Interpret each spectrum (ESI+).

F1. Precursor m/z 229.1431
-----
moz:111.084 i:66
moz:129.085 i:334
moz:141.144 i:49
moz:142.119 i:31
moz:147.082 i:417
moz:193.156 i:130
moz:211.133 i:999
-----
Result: C12H21O4+; most likely C12H20O4 as [M+H]+. No structure assigned. Retention time: 385 s.
Fragment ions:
211.133 C12H19O3+

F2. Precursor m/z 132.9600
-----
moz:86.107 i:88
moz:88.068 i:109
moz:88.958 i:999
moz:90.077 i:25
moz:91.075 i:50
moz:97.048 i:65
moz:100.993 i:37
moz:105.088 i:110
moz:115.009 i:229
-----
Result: Reads as inorganic or metal-containing ion. This scan alone may not settle the call. Retention time: 385 s.

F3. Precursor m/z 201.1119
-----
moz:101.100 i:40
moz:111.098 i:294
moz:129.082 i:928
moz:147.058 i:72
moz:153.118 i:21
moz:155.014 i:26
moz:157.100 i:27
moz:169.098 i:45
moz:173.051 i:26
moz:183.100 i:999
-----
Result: Best ion formula, uncertain: C10H17O4+. This scan alone may not settle the call. Some main peaks are unassigned, so the spectrum may be mixed. Retention time: 385 s.

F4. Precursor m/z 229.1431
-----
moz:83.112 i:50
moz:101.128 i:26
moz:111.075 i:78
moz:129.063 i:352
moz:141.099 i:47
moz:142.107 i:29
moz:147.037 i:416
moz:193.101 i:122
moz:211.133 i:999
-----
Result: Best ion formula, uncertain: C12H21O4+. This scan alone may not settle the call. Retention time: 386 s.
Fragment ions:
211.133 C12H19O3+

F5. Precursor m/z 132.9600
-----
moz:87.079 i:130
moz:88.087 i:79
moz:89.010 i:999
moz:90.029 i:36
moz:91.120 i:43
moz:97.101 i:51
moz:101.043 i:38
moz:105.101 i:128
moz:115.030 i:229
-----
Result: Reads as inorganic or metal-containing ion. This scan alone may not settle the call. Retention time: 386 s.

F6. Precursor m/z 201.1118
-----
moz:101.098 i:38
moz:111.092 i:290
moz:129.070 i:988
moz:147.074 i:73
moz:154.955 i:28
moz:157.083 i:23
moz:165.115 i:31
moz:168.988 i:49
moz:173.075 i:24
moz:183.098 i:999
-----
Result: Best ion formula, uncertain: C10H17O4+. This scan alone may not settle the call. Retention time: 386 s.

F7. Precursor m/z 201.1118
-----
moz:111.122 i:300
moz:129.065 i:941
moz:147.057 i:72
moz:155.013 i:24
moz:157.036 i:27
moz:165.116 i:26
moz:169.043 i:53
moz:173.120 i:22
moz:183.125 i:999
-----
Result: Best ion formula, uncertain: C10H17O4+. This scan alone may not settle the call. Some main peaks are unassigned, so the spectrum may be mixed. Retention time: 388 s.

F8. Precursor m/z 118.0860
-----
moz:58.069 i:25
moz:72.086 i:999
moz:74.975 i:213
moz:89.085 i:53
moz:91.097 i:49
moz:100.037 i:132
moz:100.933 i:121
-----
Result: Best ion formula, uncertain: C5H12NO2+. Some main peaks are unassigned, so the spectrum may be mixed. Retention time: 388 s.

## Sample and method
Source: Homo sapiens
Acquired on: LTQ Orbitrap Velos (Thermo Scientific)
Material: maternal plasma
Title: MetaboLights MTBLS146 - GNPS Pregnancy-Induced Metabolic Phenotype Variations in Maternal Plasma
